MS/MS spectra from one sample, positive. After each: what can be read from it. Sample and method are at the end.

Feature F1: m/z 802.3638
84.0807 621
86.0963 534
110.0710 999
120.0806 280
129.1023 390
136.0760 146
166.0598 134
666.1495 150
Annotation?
Low-mass fragments fit 136.0760 C8H10NO+, 129.1023 C6H13N2O+, 120.0806 C8H10N+, 110.0710 C5H8N3+, 86.0963 C5H12N+, 84.0807 C5H10N+. Elutes at 14.8 min. Energy setting: 50.

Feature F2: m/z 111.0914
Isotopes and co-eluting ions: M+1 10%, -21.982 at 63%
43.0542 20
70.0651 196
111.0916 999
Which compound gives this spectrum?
Ion formula C6H11N2+; adduct and structure open. A better scan would help confirm this. Elutes at 14.7 min. Energy setting: 50.
Annotated peaks: 111.0916 C6H11N2+ (precursor); 70.0651 C4H8N+ (loss of C2H3N); 43.0542 C3H7+ (loss of C3H4N2)

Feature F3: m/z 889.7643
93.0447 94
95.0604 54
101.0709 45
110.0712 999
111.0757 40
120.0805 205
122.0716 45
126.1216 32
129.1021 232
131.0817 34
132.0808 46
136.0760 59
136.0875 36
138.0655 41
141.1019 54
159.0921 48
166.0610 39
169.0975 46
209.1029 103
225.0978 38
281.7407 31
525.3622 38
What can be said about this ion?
Low-mass fragments fit 141.1019 C7H13N2O+, 136.0760 C8H10NO+, 129.1021 C6H13N2O+, 120.0805 C8H10N+, 110.0712 C5H8N3+, 95.0604 C5H7N2+, 93.0447 C5H5N2+. The spectrum may be mixed. Elutes at 14.8 min. Energy setting: 50.

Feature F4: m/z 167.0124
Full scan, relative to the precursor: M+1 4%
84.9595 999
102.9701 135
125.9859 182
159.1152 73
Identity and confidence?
Likely inorganic or metal-containing ion. Elutes at 14.8 min. Energy setting: 50.

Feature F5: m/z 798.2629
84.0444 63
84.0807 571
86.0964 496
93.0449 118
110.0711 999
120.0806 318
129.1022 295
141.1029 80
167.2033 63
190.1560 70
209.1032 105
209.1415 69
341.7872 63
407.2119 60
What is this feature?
Low-mass fragments fit 129.1022 C6H13N2O+, 120.0806 C8H10N+, 110.0711 C5H8N3+, 93.0449 C5H5N2+, 86.0964 C5H12N+, 84.0807 C5H10N+, 84.0444 C4H6NO+. The spectrum may be mixed. Elutes at 14.8 min. Energy setting: 50.

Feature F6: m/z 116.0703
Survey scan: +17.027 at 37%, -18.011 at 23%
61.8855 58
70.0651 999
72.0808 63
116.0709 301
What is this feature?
C5H10NO2+; most likely C5H9NO2 as [M+H]+. No structure assigned. Class: Carboxylic acids and derivatives. Elutes at 14.7 min. Energy setting: 50.
Chance of each structure for C5H9NO2 [M+H]+: Proline, O=C(O)C1CCCN1 (37%); not listed (63%)
Annotated peaks: 116.0709 C5H10NO2+ (precursor); 72.0808 C4H10N+ (loss of CO2); 70.0651 C4H8N+ (loss of CH2O2)

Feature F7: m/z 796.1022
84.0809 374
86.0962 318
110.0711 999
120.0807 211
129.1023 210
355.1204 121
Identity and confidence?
Low-mass fragments fit 129.1023 C6H13N2O+, 120.0807 C8H10N+, 110.0711 C5H8N3+, 86.0962 C5H12N+, 84.0809 C5H10N+. The spectrum may be mixed. Elutes at 14.7 min. Energy setting: 50.

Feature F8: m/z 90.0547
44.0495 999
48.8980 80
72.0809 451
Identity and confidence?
C3H8NO2+; most likely C3H7NO2 as [M+H]+. No structure assigned. Elutes at 14.7 min. Energy setting: 50.
Chance of each structure for C3H7NO2 [M+H]+: beta-Alanine, NCCC(=O)O (14%); not listed (86%)
Annotated peaks: 44.0495 C2H6N+ (loss of CH2O2)

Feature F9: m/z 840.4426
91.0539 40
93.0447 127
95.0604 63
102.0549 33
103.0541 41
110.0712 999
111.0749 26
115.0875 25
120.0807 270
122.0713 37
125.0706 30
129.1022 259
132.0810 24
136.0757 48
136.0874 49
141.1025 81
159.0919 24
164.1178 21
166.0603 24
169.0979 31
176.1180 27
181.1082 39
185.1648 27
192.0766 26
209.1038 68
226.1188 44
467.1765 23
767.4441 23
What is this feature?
Low-mass fragments fit 141.1025 C7H13N2O+, 129.1022 C6H13N2O+, 120.0807 C8H10N+, 110.0712 C5H8N3+, 95.0604 C5H7N2+, 93.0447 C5H5N2+. The spectrum may be mixed. Elutes at 14.8 min. Energy setting: 50.

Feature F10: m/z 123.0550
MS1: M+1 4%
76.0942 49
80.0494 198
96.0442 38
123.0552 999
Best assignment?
Tentatively Nicotinamide, NC(=O)c1cccnc1 (C6H6N2O, [M+H]+). Elutes at 14.7 min. Energy setting: 50.
Chance of each structure for C6H6N2O [M+H]+: Nicotinamide, NC(=O)c1cccnc1 (51%); Isonicotinamide, NC(=O)c1ccncc1 (10%); not listed (39%)
Annotated peaks: 123.0552 C6H7N2O+ (precursor); 96.0442 C5H6NO+ (loss of HCN); 80.0494 C5H6N+ (loss of HNCO)

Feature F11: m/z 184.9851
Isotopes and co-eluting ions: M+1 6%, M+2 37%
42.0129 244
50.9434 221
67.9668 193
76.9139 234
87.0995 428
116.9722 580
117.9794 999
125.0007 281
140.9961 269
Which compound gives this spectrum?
Likely inorganic or metal-containing ion. A better scan would help confirm this. Elutes at 14.8 min. Energy setting: 50.

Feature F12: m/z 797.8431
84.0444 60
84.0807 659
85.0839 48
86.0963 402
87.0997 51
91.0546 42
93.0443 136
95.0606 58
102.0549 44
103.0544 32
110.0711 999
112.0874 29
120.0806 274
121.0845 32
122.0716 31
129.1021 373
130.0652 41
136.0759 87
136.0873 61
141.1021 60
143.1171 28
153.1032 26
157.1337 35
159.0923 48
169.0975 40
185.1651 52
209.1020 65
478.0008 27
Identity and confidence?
Low-mass fragments fit 141.1021 C7H13N2O+, 136.0759 C8H10NO+, 129.1021 C6H13N2O+, 120.0806 C8H10N+, 110.0711 C5H8N3+, 95.0606 C5H7N2+, 93.0443 C5H5N2+, 86.0963 C5H12N+, 84.0807 C5H10N+, 84.0444 C4H6NO+. The spectrum may be mixed. Elutes at 14.8 min. Energy setting: 50.

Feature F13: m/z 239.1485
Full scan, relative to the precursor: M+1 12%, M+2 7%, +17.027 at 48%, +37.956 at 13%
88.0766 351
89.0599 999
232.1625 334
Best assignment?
Tentatively pentaethylene glycol, OCCOCCOCCOCCOCCO (C10H22O6, [M+H]+). Elutes at 14.7 min. Energy setting: 50.
Chance of each structure for C10H22O6 [M+H]+: pentaethylene glycol, OCCOCCOCCOCCOCCO (52%); not listed (48%)
Annotated peaks: 89.0599 C4H9O2+

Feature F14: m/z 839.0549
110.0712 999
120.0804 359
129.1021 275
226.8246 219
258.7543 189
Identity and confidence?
Low-mass fragments fit 129.1021 C6H13N2O+, 120.0804 C8H10N+, 110.0712 C5H8N3+. The spectrum may be mixed. Elutes at 14.8 min. Energy setting: 50.

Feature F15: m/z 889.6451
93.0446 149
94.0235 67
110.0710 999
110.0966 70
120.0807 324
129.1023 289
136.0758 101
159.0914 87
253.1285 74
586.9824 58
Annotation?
Low-mass fragments fit 159.0914 C10H11N2+, 136.0758 C8H10NO+, 129.1023 C6H13N2O+, 120.0807 C8H10N+, 110.0966 C7H12N+, 110.0710 C5H8N3+, 93.0446 C5H5N2+. The spectrum may be mixed. Elutes at 14.8 min. Energy setting: 50.

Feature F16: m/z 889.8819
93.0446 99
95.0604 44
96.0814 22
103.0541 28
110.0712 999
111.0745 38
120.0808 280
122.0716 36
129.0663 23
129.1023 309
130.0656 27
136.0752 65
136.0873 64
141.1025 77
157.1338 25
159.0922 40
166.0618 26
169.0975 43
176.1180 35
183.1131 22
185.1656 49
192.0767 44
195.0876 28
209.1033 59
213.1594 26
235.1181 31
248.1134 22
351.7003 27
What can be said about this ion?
Low-mass fragments fit 141.1025 C7H13N2O+, 136.0752 C8H10NO+, 129.1023 C6H13N2O+, 120.0808 C8H10N+, 110.0712 C5H8N3+, 93.0446 C5H5N2+. The spectrum may be mixed. Elutes at 14.7 min. Energy setting: 50.

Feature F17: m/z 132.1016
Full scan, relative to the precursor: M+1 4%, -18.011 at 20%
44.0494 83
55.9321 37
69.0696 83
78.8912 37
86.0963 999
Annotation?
[M+H]+ of C6H13NO2; probably Leucine, CC(C)CC(N)C(=O)O or a near isomer. Elutes at 14.8 min. Energy setting: 50.
Chance of each structure for C6H13NO2 [M+H]+: Leucine, CC(C)CC(N)C(=O)O (82%); not listed (18%)
Annotated peaks: 86.0963 C5H12N+ (loss of CH2O2); 69.0696 C5H9+ (loss of CH5NO2); 44.0494 C2H6N+ (loss of C4H8O2)

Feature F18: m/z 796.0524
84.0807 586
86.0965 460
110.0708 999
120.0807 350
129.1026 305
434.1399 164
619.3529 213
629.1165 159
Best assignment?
Low-mass fragments fit 120.0807 C8H10N+, 110.0708 C5H8N3+, 86.0965 C5H12N+, 84.0807 C5H10N+. The spectrum may be mixed. Elutes at 14.7 min. Energy setting: 50.

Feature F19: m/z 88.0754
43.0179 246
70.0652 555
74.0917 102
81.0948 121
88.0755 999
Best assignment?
C4H10NO+; most likely C4H9NO as [M+H]+. No structure assigned. The spectrum may be mixed. Elutes at 14.7 min. Energy setting: 50.
Chance of each structure for C4H9NO [M+H]+: 2-(1-Aziridinyl)ethanol, OCCN1CC1 (32%); 3-aminobut-3-en-2-ol, C=C(N)C(C)O (3%); (1-methylaziridin-2-yl)methanol, CN1CC1CO (3%); not listed (62%)
Annotated peaks: 88.0755 C4H10NO+ (precursor); 70.0652 C4H8N+ (loss of H2O); 43.0179 C2H3O+ (loss of C2H7N)

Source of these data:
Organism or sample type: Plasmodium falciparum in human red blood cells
Instrument: Thermo Orbitrap Exploris 240
Health: infected
Time: 12 h
Dose: 41 µM
Material: red blood cells
Strain: PfD7-GFP
Run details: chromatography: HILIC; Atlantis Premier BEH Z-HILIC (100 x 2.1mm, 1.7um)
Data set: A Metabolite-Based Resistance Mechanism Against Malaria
